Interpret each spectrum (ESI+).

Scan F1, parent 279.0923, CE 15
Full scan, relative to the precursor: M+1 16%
1. 128.0631,6
2. 171.0353,5
3. 173.0509,10
4. 183.0373,6
5. 201.0463,100 "C12H10OP+"
6. 202.0492,14
7. 279.0926,59 "C18H16OP+ precursor"
Result: Tentatively Triphenylphosphine oxide, O=P(c1ccccc1)(c1ccccc1)c1ccccc1 (C18H15OP, [M+H]+). A better scan would help confirm this. (p = 0.70). It comes off at 20.6 min.
Chance of each structure for C18H15OP [M+H]+: Triphenylphosphine oxide, O=P(c1ccccc1)(c1ccccc1)c1ccccc1: 0.70; something else: 0.30

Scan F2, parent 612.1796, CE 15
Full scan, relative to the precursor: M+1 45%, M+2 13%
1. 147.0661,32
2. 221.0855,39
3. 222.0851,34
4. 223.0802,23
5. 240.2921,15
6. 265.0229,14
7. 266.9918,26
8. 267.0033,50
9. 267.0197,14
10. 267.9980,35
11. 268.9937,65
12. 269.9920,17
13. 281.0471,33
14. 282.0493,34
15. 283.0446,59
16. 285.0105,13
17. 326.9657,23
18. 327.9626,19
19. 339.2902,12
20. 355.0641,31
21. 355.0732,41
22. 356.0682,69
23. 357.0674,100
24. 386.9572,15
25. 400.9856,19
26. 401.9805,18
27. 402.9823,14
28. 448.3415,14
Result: Reads as siloxane background ion. A better scan would help confirm this. (p = 0.93). It comes off at 20.7 min.

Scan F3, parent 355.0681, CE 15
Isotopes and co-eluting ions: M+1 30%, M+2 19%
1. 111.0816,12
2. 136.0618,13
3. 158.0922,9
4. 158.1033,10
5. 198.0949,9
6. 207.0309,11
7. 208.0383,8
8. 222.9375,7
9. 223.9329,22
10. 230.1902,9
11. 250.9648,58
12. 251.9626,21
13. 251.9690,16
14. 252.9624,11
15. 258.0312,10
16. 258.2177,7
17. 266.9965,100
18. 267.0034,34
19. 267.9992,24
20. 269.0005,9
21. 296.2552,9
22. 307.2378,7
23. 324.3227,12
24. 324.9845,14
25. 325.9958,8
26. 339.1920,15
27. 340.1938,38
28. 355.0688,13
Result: Low-mass fragments fit 136.0618 C5H6N5+. Formula: undetermined. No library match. It comes off at 20.7 min.

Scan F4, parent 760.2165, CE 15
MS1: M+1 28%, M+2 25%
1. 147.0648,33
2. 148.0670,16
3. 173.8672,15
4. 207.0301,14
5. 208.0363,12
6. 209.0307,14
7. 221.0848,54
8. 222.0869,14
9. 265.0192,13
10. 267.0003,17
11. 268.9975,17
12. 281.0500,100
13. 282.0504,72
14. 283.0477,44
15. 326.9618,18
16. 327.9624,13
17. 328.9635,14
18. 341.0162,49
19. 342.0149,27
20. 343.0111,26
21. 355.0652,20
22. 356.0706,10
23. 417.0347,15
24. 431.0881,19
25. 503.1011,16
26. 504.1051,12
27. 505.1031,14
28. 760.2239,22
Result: Reads as siloxane background ion. (p = 0.95). It comes off at 20.7 min.

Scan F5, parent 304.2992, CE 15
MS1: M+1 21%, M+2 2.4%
1. 212.2365,93 "C14H30N+"
2. 213.2430,22
3. 304.2992,100 "C21H38N+ precursor"
Result: Tentatively Benzododecinium, CCCCCCCCCCCC[N+](C)(C)Cc1ccccc1 or a related isomer (C21H38N, [M]+). (p = 0.56). It comes off at 20.8 min.
Chance of each structure for C21H38N [M]+: Benzododecinium, CCCCCCCCCCCC[N+](C)(C)Cc1ccccc1: 0.56; something else: 0.44

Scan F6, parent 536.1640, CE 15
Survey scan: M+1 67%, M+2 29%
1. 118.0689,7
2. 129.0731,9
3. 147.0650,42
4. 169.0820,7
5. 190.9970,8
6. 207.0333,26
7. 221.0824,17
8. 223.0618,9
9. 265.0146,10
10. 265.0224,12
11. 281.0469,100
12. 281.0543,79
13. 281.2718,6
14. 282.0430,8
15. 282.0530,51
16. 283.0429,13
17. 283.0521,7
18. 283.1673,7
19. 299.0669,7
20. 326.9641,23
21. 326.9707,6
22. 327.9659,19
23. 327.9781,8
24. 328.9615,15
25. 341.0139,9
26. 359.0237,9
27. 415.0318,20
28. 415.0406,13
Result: Reads as siloxane background ion. A better scan would help confirm this. (p = 0.93). It comes off at 21.0 min.

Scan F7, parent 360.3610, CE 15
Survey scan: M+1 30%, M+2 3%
1. 119.0857,5 "C9H11+"
2. 236.7317,3
3. 268.2990,66 "C18H38N+"
4. 269.3011,12
5. 360.3614,100 "C25H46N+ precursor"
Result: Tentatively Cetalkonium, CCCCCCCCCCCCCCCC[N+](C)(C)Cc1ccccc1 or a related isomer (C25H46N, [M]+). (p = 0.62). It comes off at 21.0 min.
Chance of each structure for C25H46N [M]+: Cetalkonium, CCCCCCCCCCCCCCCC[N+](C)(C)Cc1ccccc1: 0.62; benzyl-diethyl-tetradecylazanium, CCCCCCCCCCCCCC[N+](CC)(CC)Cc1ccccc1: 0.03; something else: 0.35

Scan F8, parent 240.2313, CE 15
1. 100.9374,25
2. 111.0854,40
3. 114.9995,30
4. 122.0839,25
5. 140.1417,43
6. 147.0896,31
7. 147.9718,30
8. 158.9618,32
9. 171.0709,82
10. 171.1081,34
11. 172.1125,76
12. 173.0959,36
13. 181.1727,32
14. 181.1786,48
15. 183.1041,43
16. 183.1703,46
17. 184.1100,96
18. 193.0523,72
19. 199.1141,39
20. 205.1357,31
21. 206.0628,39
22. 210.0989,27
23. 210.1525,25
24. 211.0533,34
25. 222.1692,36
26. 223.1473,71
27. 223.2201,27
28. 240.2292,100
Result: Ion formula C15H30NO+; adduct and structure open. A better scan would help confirm this. Much of the strong signal is not assigned to this ion. The spectrum may be mixed. It comes off at 21.0 min.

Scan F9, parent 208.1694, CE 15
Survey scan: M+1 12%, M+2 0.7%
1. 123.0680,4
2. 148.0759,6
3. 150.0910,8 "C9H12NO+"
4. 162.0909,20
5. 163.0967,6
6. 165.1138,6
7. 165.1211,4
8. 176.1066,22
9. 177.1140,14
10. 178.1225,37 "C11H16NO+"
11. 179.1251,4
12. 192.1387,89 "C12H18NO+"
13. 193.1453,60 "C12H19NO+•"
14. 194.1490,6
15. 208.1695,100 "C13H22NO+ precursor"
Result: Ion formula probably C13H22NO+. (p = 0.57). It comes off at 21.1 min.
Chance of each structure for C13H21NO [M+H]+: CC(C)(C)c1ccc(O)c(C(C)(C)C)n1 (in silico): 0.13; something else: 0.87

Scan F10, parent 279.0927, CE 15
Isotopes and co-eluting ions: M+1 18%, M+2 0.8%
1. 154.0772,4
2. 173.0517,18
3. 201.0460,100 "C12H10OP+"
4. 202.0462,5
5. 202.0516,8
6. 279.0926,43 "C18H16OP+ precursor"
Result: Tentatively Triphenylphosphine oxide, O=P(c1ccccc1)(c1ccccc1)c1ccccc1 (C18H15OP, [M+H]+). A better scan would help confirm this. (p = 0.70). It comes off at 21.2 min.
Chance of each structure for C18H15OP [M+H]+: Triphenylphosphine oxide, O=P(c1ccccc1)(c1ccccc1)c1ccccc1: 0.70; something else: 0.30

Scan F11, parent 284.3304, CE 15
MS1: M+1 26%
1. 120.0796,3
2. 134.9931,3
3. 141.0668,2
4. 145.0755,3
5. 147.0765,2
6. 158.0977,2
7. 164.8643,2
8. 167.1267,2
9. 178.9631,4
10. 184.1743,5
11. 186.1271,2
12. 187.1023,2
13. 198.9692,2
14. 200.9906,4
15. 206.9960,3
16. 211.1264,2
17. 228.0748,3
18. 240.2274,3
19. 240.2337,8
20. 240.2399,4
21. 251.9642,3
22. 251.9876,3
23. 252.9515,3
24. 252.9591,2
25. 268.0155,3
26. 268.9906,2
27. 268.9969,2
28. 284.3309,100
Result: Formula: undetermined. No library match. It comes off at 21.2 min.

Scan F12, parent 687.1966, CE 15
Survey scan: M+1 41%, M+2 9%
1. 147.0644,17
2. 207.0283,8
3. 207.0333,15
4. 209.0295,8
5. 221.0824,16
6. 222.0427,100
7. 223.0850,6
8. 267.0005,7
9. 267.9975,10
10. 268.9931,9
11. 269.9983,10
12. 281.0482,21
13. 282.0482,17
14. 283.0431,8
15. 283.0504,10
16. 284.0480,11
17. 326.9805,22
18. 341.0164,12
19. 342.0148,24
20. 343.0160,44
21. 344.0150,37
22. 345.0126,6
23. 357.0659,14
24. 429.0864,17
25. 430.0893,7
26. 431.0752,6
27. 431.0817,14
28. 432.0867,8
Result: Reads as siloxane background ion. A better scan would help confirm this. (p = 0.93). It comes off at 21.2 min.

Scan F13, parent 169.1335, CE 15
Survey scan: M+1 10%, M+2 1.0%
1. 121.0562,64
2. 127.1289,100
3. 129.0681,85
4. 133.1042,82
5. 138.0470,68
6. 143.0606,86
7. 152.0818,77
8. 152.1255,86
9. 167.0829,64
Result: Ion formula probably C9H17N2O+. A better scan would help confirm this. Much of the strong signal is not assigned to this ion. It comes off at 21.3 min.

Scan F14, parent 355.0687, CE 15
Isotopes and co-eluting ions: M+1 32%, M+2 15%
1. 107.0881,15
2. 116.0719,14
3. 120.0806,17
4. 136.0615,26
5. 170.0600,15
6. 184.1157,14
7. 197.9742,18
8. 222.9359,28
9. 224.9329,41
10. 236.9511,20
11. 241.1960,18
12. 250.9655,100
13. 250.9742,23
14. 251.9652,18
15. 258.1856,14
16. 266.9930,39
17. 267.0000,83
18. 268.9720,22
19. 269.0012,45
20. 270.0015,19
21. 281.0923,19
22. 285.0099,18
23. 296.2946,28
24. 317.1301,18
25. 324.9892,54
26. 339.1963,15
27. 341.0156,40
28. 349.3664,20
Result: Low-mass fragments fit 136.0615 C5H6N5+, 120.0806 C8H10N+. Often a marker: 136.0615 (protonated adenine), 120.0806 (phenylalanine immonium); isomers are possible. Formula: undetermined. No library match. It comes off at 21.4 min.

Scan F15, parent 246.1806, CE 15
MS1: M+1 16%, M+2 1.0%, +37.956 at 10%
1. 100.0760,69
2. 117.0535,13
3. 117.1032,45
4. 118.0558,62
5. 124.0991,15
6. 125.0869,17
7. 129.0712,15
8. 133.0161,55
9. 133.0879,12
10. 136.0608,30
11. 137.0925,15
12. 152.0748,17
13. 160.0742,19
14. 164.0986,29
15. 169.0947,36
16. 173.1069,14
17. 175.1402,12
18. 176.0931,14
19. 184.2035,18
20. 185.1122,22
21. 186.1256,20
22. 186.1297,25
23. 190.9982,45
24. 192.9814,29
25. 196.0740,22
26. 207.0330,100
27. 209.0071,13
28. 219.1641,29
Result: Low-mass fragments fit 100.0760 C5H10NO+. Formula: undetermined. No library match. It comes off at 21.4 min.

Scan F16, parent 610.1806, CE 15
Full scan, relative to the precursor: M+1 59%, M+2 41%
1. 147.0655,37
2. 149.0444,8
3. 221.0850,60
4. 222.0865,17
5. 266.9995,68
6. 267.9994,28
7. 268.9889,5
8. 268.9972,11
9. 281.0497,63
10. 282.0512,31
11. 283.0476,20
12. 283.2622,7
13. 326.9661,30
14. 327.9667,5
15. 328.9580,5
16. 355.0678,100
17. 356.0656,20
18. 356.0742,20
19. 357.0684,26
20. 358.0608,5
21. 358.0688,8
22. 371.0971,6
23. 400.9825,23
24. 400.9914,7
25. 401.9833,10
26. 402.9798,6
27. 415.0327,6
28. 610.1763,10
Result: Low-mass fragments fit 149.0444 C5H9O5+, 147.0655 C6H11O4+. Formula: undetermined. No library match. It comes off at 21.5 min.

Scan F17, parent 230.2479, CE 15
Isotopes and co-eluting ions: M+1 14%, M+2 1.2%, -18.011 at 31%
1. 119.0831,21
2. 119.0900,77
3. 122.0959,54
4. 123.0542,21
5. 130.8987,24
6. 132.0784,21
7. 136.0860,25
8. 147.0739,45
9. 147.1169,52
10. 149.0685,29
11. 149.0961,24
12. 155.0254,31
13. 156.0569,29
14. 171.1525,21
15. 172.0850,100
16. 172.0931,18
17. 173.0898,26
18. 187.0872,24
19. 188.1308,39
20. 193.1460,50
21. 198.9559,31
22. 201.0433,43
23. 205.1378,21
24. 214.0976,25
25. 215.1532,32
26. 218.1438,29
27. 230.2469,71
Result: Ion formula probably C14H32NO+. A better scan would help confirm this. Much of the strong signal is not assigned to this ion. It comes off at 21.5 min.

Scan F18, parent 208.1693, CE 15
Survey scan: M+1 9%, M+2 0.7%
1. 136.0737,5
2. 151.1008,4
3. 162.0900,19
4. 165.1152,7
5. 176.1070,21
6. 177.1129,19
7. 178.1222,48 "C11H16NO+"
8. 179.1237,8
9. 192.1383,100 "C12H18NO+"
10. 193.1453,75 "C12H19NO+•"
11. 194.1463,4
12. 208.1679,80 "C13H22NO+ precursor"
13. 208.1731,39
Result: Ion formula probably C13H22NO+. (p = 0.57). It comes off at 21.7 min.
Chance of each structure for C13H21NO [M+H]+: CC(C)(C)c1ccc(O)c(C(C)(C)C)n1 (in silico): 0.13; something else: 0.87

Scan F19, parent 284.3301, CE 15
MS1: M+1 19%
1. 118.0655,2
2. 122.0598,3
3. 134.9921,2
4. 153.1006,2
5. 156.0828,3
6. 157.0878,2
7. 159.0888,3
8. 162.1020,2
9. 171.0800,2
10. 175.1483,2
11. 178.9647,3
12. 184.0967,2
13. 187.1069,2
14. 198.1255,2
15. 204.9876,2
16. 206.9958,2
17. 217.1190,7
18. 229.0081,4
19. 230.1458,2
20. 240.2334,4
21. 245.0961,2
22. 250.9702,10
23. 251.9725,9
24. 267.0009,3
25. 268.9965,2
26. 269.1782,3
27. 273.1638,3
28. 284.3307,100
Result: Ion formula probably C19H42N+. A better scan would help confirm this. It comes off at 22.0 min.

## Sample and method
MS platform: Waters SYNAPT G2-S
